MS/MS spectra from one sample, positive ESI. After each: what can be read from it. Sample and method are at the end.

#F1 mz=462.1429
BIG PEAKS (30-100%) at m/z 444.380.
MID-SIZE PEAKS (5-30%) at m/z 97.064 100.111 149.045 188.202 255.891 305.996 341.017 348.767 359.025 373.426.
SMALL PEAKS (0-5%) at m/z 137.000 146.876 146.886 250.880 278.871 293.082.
Fragments with one fitting formula: 100.111 C6H14N+, 97.064 C6H9O+. No formula scored well. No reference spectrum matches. Observed at 7.1 min.

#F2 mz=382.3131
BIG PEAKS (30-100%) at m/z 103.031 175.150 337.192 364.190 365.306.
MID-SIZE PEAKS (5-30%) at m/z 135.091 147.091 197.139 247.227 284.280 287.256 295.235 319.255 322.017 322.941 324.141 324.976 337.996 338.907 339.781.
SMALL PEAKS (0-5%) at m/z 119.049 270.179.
Fragments with one fitting formula: 147.091 C9H11N2+, 135.091 C8H11N2+. No formula scored well. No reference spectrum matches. Observed at 11.9 min.

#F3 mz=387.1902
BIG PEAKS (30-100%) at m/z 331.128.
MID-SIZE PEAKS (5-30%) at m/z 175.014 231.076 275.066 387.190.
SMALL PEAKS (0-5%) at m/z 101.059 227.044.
Mass differences fit C4H8 to 331.128. Tentative formulas, best first: C19H32O6P+ (score 0.40, explains 100%). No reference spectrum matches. Observed at 9.1 min.

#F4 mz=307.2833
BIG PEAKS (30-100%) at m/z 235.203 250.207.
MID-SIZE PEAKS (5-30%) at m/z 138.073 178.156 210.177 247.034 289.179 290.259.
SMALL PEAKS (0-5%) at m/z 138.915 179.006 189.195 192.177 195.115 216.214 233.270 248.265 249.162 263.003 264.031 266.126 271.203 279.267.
Ion formula C18H35N4+; adduct and structure open. This scan alone may not settle the call. Much of the strong signal is not assigned to this ion. Observed at 12.0 min.

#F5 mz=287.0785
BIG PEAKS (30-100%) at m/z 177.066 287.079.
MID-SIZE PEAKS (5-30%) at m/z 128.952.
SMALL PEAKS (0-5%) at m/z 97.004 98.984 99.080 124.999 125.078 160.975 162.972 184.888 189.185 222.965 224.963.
Best ion formula, uncertain: C9H21O6P2+. Observed at 2.2 min.
Possible structures for C9H20O6P2 [M+H]+ (probability): CCC1(COP(C)(=O)OC)COP(C)(=O)OC1 (28%); none of these (72%)
Peak assignments: m/z 160.975 CH7O5P2+; m/z 177.066 C7H14O3P+; m/z 287.079 precursor

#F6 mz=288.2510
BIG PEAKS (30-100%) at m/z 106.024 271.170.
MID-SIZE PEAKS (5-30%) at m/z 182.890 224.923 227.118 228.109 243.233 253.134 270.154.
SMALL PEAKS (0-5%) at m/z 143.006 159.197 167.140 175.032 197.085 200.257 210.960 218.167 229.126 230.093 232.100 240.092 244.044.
Best ion formula, uncertain: C16H34NO3+. Much of the strong signal is not assigned to this ion. Observed at 0.8 min.

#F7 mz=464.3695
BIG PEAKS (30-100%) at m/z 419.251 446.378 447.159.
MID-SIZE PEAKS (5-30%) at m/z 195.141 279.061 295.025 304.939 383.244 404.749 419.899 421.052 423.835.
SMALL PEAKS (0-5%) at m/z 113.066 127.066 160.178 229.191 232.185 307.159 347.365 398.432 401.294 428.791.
Best ion formula, uncertain: C28H50NO4+. Much of the strong signal is not assigned to this ion. Observed at 2.2 min.

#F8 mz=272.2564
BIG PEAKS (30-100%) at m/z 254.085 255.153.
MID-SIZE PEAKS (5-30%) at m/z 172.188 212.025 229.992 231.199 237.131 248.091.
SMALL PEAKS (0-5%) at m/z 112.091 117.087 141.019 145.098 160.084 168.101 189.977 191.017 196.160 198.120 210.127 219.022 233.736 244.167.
Best ion formula, uncertain: C16H34NO2+. Much of the strong signal is not assigned to this ion. Observed at 10.2 min.

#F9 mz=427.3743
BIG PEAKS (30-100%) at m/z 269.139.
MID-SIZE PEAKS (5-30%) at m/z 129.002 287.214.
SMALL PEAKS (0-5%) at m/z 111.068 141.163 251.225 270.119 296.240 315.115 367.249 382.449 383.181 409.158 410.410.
Ion formula C26H51O4+; adduct and structure open. This scan alone may not settle the call. Much of the strong signal is not assigned to this ion. Observed at 2.4 min.

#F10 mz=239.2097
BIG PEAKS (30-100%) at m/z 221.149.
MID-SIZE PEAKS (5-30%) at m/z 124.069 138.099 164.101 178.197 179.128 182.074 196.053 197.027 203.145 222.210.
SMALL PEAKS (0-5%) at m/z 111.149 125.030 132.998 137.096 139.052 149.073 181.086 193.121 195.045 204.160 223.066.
Ion formula C14H27N2O+; adduct and structure open. This scan alone may not settle the call. Much of the strong signal is not assigned to this ion. Observed at 7.1 min.

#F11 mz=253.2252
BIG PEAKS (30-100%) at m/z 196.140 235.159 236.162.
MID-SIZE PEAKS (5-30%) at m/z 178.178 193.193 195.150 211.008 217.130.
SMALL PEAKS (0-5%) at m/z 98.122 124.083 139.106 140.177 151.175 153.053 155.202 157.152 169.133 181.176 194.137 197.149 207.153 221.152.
Ion formula C15H29N2O+; adduct and structure open. This scan alone may not settle the call. Much of the strong signal is not assigned to this ion. Observed at 12.4 min.

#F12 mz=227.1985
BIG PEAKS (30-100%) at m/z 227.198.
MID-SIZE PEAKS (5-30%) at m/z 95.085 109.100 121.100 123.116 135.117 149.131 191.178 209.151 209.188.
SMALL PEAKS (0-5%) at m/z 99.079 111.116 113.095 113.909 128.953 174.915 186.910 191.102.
C14H27O2+; most likely C14H26O2 as [M+H]+. No structure assigned. Observed at 2.3 min.
Peak assignments: m/z 95.085 C7H11+; m/z 99.079 C6H11O+; m/z 109.100 C8H13+; m/z 111.116 C8H15+; m/z 113.095 C7H13O+; m/z 121.100 C9H13+; m/z 123.116 C9H15+; m/z 149.131 C11H17+ (C3H10O2 lost); m/z 191.178 C14H23+ (2 H2O lost); m/z 209.188 C14H25O+ (H2O lost); m/z 227.198 precursor

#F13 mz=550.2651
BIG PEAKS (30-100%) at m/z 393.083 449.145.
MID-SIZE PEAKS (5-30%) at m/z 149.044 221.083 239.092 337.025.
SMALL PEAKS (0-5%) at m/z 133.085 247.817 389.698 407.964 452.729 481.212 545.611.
Tentative formulas, best first: C34H36N3O4+ (score 0.34, explains 65%). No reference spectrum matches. Observed at 11.0 min.

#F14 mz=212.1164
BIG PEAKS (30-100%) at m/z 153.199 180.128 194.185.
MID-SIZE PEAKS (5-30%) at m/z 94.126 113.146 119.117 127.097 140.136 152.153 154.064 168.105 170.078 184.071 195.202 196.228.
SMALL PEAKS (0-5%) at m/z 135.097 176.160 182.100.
Fragments with one fitting formula: 119.117 C5H15N2O+. No formula scored well. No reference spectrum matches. Observed at 4.3 min.

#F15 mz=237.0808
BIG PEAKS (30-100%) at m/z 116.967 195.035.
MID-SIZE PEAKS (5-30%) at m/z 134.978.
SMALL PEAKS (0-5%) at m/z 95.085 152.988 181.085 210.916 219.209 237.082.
Probably not a sample metabolite as such: calcium adduct ion, CaC8H21O3S+. Observed at 5.5 min.

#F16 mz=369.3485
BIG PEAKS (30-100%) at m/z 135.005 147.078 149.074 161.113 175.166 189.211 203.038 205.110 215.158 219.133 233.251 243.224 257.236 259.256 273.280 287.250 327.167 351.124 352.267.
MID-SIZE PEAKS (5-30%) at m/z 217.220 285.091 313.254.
Ion formula C27H45+; adduct and structure open. This scan alone may not settle the call. Much of the strong signal is not assigned to this ion. Observed at 0.1 min.

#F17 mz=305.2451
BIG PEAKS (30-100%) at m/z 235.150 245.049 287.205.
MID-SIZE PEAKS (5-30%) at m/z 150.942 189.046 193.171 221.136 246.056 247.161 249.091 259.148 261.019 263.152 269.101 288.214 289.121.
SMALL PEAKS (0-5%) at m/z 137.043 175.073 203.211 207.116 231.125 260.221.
Best ion formula, uncertain: C20H33O2+. Much of the strong signal is not assigned to this ion. Observed at 11.4 min.

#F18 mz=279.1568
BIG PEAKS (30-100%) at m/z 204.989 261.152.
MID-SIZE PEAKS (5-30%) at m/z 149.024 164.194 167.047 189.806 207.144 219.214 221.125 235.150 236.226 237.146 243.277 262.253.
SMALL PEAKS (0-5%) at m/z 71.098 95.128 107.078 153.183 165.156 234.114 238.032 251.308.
Best ion formula, uncertain: C16H23O4+. Much of the strong signal is not assigned to this ion. Observed at 2.4 min.

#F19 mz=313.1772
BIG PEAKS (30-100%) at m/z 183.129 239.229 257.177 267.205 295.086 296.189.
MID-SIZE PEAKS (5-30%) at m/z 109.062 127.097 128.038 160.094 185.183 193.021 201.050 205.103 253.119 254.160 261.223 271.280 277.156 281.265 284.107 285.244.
Ion formula C20H25O3+; adduct and structure open. This scan alone may not settle the call. Much of the strong signal is not assigned to this ion. Observed at 4.5 min.

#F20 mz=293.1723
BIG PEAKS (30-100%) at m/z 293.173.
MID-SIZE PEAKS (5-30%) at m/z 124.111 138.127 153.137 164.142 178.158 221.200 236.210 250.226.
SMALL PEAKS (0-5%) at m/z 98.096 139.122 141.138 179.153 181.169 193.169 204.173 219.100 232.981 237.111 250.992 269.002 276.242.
Best ion formula, uncertain: C17H25O4+. This spectrum alone may not be enough to confirm it. Observed at 11.9 min.

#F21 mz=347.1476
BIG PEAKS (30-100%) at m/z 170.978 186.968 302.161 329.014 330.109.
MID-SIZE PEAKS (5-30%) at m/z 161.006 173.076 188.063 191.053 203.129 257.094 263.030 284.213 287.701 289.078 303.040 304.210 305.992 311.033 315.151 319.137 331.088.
Ion formula C20H19N4O2+; adduct and structure open. This scan alone may not settle the call. Much of the strong signal is not assigned to this ion. Observed at 3.9 min.

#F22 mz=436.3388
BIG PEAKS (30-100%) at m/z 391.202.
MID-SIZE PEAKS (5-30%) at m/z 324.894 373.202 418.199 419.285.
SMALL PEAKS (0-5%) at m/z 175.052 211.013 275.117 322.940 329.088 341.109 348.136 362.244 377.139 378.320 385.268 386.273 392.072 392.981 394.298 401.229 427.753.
Best ion formula, uncertain: C26H46NO4+. Much of the strong signal is not assigned to this ion. Observed at 6.4 min.

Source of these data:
Organism or sample type: Mus musculus
Study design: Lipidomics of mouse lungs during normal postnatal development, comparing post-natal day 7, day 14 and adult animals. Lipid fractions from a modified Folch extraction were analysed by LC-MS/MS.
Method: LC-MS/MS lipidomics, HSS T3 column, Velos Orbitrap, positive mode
Material: lung
Strain: C57BL/6J
Title: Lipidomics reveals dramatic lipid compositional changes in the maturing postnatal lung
